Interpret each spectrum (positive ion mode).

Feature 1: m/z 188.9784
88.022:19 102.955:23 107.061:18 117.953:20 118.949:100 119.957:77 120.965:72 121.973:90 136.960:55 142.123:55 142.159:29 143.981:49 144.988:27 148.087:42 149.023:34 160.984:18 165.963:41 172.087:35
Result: Reads as inorganic or metal-containing ion. tR 8.1 min.

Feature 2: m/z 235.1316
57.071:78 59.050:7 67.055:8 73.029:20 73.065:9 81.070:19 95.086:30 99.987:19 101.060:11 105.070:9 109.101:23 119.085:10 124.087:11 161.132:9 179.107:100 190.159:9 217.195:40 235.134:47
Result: Tentative composition C14H19O3+. tR 7.9 min.
Peak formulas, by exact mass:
- 235.134 = C14H19O3+ precursor
- 179.107 = C11H15O2+ (C3H4O lost)
- 161.132 = C12H17+ (C2H2O3 lost)
- 119.085 = C9H11+
- 109.101 = C8H13+
- 105.070 = C8H9+
- 101.060 = C5H9O2+
- 95.086 = C7H11+
- 81.070 = C6H9+
- 73.065 = C4H9O+
- 73.029 = C3H5O2+
- 67.055 = C5H7+
- 59.050 = C3H7O+
- 57.071 = C4H9+

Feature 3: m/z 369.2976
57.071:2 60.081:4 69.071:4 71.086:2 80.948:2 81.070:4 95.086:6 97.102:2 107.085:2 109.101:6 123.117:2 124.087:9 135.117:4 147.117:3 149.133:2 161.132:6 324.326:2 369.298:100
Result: [M+Na]+ of C20H42O4; a weak lead is 2-[2-(2-tetradecoxyethoxy)ethoxy]ethanol, CCCCCCCCCCCCCCOCCOCCOCCO or something close to it. Likely class: Organooxygen compounds. Another ion of the same compound would help confirm this. tR 8.1 min.
Peak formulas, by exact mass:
- 369.298 = C20H42NaO4+ precursor
- 161.132 = C12H17+
- 149.133 = C11H17+
- 147.117 = C11H15+
- 135.117 = C10H15+
- 123.117 = C9H15+
- 109.101 = C8H13+
- 107.085 = C8H11+
- 97.102 = C7H13+
- 95.086 = C7H11+
- 81.070 = C6H9+
- 71.086 = C5H11+
- 69.071 = C5H9+
- 57.071 = C4H9+

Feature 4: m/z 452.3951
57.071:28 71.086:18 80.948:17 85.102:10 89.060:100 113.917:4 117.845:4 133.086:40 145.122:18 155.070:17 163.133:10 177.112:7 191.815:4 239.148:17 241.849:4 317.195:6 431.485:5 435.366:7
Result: [M+NH4]+ of C24H50O6; a weak lead is CCCCCCCCCCCCCCOCCOCCOCCOCCOCCO or something close to it. tR 8.1 min.
Candidates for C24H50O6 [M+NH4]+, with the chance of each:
- CCCCCCCCCCCCCCOCCOCCOCCOCCOCCO 64%
- not listed 36%
Peak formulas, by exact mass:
- 163.133 = C8H19O3+
- 155.070 = C8H11O3+
- 145.122 = C8H17O2+
- 85.102 = C6H13+
- 71.086 = C5H11+
- 57.071 = C4H9+

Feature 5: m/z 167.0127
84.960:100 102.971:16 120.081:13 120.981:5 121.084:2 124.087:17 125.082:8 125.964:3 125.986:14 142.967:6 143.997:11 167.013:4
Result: Likely calcium adduct ion: CaC5H7N2O2+. tR 8.1 min.

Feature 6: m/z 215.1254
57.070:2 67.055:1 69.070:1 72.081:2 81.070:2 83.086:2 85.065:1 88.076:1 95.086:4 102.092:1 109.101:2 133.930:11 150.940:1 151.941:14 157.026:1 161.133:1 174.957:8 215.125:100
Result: Tentative composition C9H20NaO4+. This spectrum alone may not be enough to confirm it. tR 8.1 min.

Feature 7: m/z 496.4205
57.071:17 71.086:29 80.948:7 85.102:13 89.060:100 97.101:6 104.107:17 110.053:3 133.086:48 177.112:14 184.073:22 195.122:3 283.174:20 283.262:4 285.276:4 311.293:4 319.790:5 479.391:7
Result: [M+NH4]+ of C26H54O7; a weak lead is 3,6,9,12,15,18-Hexaoxadotriacontan-1-ol, CCCCCCCCCCCCCCOCCOCCOCCOCCOCCOCCO or something close to it. Likely class: Organooxygen compounds. tR 8.1 min.
Candidates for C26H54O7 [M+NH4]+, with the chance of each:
- 3,6,9,12,15,18-Hexaoxadotriacontan-1-ol, CCCCCCCCCCCCCCOCCOCCOCCOCCOCCOCCO 56%
- not listed 44%
Peak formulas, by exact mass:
- 97.101 = C7H13+
- 85.102 = C6H13+
- 71.086 = C5H11+
- 57.071 = C4H9+

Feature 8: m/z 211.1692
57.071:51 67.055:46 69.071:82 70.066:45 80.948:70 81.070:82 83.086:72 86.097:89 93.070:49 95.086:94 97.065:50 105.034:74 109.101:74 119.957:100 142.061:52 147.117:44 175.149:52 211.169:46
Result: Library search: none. Formula: undetermined. Losses from the precursor: 2 H2O to 175.149. Small ions: 109.101 C8H13+, 97.065 C6H9O+, 95.086 C7H11+, 93.070 C7H9+, 83.086 C6H11+, 81.070 C6H9+, 69.071 C5H9+, 67.055 C5H7+, 57.071 C4H9+. tR 8.0 min.

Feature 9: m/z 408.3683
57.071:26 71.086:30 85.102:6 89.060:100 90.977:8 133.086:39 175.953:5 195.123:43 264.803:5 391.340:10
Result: [M+NH4]+ of C22H46O5; a weak lead is 2-[2-[2-(2-tetradecoxyethoxy)ethoxy]ethoxy]ethanol, CCCCCCCCCCCCCCOCCOCCOCCOCCO or something close to it. Likely class: Organooxygen compounds. tR 8.1 min.
Candidates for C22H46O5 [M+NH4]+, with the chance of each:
- 2-[2-[2-(2-tetradecoxyethoxy)ethoxy]ethoxy]ethanol, CCCCCCCCCCCCCCOCCOCCOCCOCCO 68%
- not listed 32%
Peak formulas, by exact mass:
- 195.123 = C8H19O5+
- 85.102 = C6H13+
- 71.086 = C5H11+
- 57.071 = C4H9+

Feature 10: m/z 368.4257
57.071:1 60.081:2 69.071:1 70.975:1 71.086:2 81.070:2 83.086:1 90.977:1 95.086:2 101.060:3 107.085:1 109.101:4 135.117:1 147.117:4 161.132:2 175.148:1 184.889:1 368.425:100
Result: Tentative composition C25H54N+. A better scan would help confirm this. tR 8.2 min.

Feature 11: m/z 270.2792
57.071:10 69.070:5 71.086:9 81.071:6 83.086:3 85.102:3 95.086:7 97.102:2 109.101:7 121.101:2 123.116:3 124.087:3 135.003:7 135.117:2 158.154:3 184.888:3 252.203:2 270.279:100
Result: Likely formula C17H35NO ([M+H]+, ion C17H36NO+). tR 8.0 min.
Peak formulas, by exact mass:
- 270.279 = C17H36NO+ precursor
- 158.154 = C9H20NO+
- 135.117 = C10H15+
- 123.116 = C9H15+
- 121.101 = C9H13+
- 109.101 = C8H13+
- 97.102 = C7H13+
- 95.086 = C7H11+
- 85.102 = C6H13+
- 83.086 = C6H11+
- 81.071 = C6H9+
- 71.086 = C5H11+
- 69.070 = C5H9+
- 57.071 = C4H9+

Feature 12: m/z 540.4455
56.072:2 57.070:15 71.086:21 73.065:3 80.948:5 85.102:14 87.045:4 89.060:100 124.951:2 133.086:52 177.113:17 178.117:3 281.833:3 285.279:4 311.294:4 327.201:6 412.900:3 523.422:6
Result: [M+NH4]+ of C28H58O8; a weak lead is CCCCCCCCCCCCCCOCCOCCOCCOCCOCCOCCOCCO or something close to it. Likely class: Organooxygen compounds. tR 8.0 min.
Candidates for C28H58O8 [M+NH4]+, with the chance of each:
- CCCCCCCCCCCCCCOCCOCCOCCOCCOCCOCCOCCO 58%
- not listed 42%
Peak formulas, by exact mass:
- 523.422 = C28H59O8+ (NH3 lost)
- 327.201 = C14H31O8+
- 85.102 = C6H13+
- 71.086 = C5H11+
- 57.070 = C4H9+

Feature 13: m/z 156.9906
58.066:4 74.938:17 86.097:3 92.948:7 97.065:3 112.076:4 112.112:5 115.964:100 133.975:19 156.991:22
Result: Reads as inorganic or metal-containing ion. tR 8.0 min.

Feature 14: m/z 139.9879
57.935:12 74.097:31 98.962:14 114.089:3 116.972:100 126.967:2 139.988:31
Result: Reads as inorganic or metal-containing ion. A better scan would help confirm this. tR 8.2 min.

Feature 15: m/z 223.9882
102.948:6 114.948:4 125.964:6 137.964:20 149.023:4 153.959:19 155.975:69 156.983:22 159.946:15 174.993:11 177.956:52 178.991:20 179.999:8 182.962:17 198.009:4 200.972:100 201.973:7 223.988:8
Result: Reads as inorganic or metal-containing ion. tR 8.1 min.

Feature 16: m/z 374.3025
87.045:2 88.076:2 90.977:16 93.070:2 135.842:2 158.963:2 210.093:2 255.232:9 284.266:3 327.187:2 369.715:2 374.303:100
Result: The ion is C22H41NNaO2+. Another ion of the same compound would help confirm this. tR 8.0 min.

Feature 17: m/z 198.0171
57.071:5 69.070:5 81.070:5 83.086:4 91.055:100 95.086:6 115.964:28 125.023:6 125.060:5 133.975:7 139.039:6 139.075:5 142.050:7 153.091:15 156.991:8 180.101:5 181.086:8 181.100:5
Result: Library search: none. Formula: undetermined. tR 7.9 min.

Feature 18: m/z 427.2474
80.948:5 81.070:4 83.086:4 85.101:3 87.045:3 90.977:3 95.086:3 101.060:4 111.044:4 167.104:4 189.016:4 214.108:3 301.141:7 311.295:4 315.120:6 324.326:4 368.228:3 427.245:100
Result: Likely formula C24H36O5 ([M+Na]+, ion C24H36NaO5+). A better scan would help confirm this. tR 7.9 min.
Peak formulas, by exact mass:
- 427.245 = C24H36NaO5+ precursor
- 315.120 = C16H20NaO5+
- 301.141 = C16H22NaO4+
- 189.016 = C8H6NaO4+
- 167.104 = C8H16NaO2+
- 111.044 = C6H7O2+
- 101.060 = C5H9O2+
- 95.086 = C7H11+
- 87.045 = C4H7O2+
- 85.101 = C6H13+
- 83.086 = C6H11+
- 81.070 = C6H9+

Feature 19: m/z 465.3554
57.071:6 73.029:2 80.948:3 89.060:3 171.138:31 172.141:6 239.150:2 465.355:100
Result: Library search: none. Formula: undetermined. Small ions: 89.060 C4H9O2+, 73.029 C3H5O2+, 57.071 C4H9+. tR 8.0 min.

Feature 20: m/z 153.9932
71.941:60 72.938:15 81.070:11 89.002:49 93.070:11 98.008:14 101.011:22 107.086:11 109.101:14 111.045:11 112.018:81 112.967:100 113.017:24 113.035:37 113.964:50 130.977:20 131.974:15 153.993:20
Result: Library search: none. Formula: undetermined. tR 8.0 min.

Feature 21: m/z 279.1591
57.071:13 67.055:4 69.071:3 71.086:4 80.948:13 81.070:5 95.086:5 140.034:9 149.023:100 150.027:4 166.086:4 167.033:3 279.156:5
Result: [M+H]+ of C16H22O4; a weak lead is Dibutyl phthalate, CCCCOC(=O)c1ccccc1C(=O)OCCCC or something close to it. tR 8.0 min.
Candidates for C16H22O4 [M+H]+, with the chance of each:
- Dibutyl phthalate, CCCCOC(=O)c1ccccc1C(=O)OCCCC 65%
- Diisobutyl phthalate, CC(C)COC(=O)c1ccccc1C(=O)OCC(C)C 8%
- not listed 27%
Peak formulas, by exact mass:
- 149.023 = C8H5O3+
- 95.086 = C7H11+
- 81.070 = C6H9+
- 57.071 = C4H9+

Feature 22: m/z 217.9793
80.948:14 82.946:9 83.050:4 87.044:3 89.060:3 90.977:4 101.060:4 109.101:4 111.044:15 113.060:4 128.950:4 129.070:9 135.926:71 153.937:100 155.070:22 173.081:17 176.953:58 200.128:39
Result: Reads as inorganic or metal-containing ion. A better scan would help confirm this. tR 8.1 min.

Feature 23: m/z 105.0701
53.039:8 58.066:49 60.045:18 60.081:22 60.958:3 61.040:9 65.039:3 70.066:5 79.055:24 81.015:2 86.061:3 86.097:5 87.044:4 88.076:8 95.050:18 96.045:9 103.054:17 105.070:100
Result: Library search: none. Formula: undetermined. Small ions: 103.054 C8H7+, 79.055 C6H7+, 65.039 C5H5+, 53.039 C4H5+. tR 7.9 min.

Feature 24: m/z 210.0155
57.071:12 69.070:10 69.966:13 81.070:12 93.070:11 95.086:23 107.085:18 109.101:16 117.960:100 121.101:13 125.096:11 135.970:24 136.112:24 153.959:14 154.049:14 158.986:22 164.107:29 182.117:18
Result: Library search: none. Formula: undetermined. Small ions: 57.071 C4H9+. tR 8.2 min.

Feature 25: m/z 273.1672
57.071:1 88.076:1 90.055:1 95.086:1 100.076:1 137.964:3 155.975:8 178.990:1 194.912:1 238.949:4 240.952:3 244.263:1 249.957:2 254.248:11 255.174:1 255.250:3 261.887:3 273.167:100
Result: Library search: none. Formula: undetermined. Small ions: 100.076 C5H10NO+, 95.086 C7H11+, 88.076 C4H10NO+, 57.071 C4H9+. tR 8.1 min.

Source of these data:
MS platform: Q Exactive
Study design: Surfaces in office, research and teaching buildings were swabbed to profile the chemical makeup of the built environment. The design compares building types and surface materials, with blanks, pooled QC and standards as controls.
Run type: standard
Method: C18 positive ESI Q Exactive Plus
Title: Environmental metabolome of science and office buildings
Keywords: built environment
